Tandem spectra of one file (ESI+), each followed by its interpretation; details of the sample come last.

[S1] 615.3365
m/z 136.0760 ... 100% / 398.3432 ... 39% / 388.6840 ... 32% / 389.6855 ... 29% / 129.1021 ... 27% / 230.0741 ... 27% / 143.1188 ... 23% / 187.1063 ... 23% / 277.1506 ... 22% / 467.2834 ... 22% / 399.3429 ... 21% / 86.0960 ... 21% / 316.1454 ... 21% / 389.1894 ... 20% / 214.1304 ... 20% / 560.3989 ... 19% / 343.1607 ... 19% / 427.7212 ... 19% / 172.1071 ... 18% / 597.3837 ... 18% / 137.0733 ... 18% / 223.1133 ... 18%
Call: Small ions: 143.1188 C7H15N2O+, 136.0760 C8H10NO+, 86.0960 C5H12N+. Observed at 5.8 min.

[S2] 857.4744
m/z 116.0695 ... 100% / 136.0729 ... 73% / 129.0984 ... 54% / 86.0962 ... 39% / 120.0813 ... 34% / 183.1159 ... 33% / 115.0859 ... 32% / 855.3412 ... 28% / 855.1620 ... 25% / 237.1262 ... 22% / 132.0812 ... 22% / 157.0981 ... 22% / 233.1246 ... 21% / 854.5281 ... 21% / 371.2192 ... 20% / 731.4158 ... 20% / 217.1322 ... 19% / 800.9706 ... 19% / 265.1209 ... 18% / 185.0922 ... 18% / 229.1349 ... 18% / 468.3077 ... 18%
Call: Small ions: 132.0812 C9H10N+, 116.0695 C5H10NO2+, 115.0859 C5H11N2O+, 86.0962 C5H12N+. Observed at 6.4 min.

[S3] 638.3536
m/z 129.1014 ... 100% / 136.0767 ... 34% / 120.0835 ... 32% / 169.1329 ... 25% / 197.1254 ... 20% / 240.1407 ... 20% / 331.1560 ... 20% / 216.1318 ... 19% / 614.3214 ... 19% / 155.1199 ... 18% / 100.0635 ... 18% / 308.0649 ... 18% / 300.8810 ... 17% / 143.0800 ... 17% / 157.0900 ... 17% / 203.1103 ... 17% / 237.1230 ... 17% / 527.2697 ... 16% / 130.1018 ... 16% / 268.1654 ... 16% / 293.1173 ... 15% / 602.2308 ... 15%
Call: Tentative composition C34H48N5O7+. This spectrum alone may not be enough to confirm it. Confidence 0.53. Observed at 6.5 min.
Annotated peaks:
  m/z 308.0649 C16H10N3O4+
  m/z 293.1173 C19H17O3+
  m/z 268.1654 C13H22N3O3+
  m/z 237.1230 C12H17N2O3+
  m/z 197.1254 C5H17N4O4+
  m/z 169.1329 C9H17N2O+
  m/z 136.0767 C8H10NO+

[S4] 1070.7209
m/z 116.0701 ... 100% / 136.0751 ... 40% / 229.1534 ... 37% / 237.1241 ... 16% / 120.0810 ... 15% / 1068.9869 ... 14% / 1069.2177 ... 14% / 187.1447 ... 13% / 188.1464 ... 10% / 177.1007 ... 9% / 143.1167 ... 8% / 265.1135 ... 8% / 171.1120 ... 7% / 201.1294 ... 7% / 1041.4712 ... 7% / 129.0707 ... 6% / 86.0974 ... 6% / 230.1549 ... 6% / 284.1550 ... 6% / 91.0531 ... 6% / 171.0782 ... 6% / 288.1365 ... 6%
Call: Small ions: 129.0707 C10H9+, 116.0701 C5H10NO2+, 86.0974 C5H12N+. Observed at 6.6 min.

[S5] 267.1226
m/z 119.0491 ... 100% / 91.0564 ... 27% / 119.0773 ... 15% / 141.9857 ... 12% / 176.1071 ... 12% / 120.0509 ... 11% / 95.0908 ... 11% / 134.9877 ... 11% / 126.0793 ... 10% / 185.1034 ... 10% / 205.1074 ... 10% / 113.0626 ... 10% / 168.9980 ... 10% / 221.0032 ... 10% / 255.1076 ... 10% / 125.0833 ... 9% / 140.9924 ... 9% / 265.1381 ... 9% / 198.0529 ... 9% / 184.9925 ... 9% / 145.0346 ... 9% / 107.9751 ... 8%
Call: Tentative composition C14H19O5+. Confidence 0.53. Observed at 8.0 min.
Annotated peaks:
  m/z 119.0491 C8H7O+

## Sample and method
Species: Solanum tuberosum
Acquired on: maXis Impact
Flesh color: White
Strain: Russet Burbank
Method: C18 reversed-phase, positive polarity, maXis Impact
Treatment: Baked
Material: potato tuber
Data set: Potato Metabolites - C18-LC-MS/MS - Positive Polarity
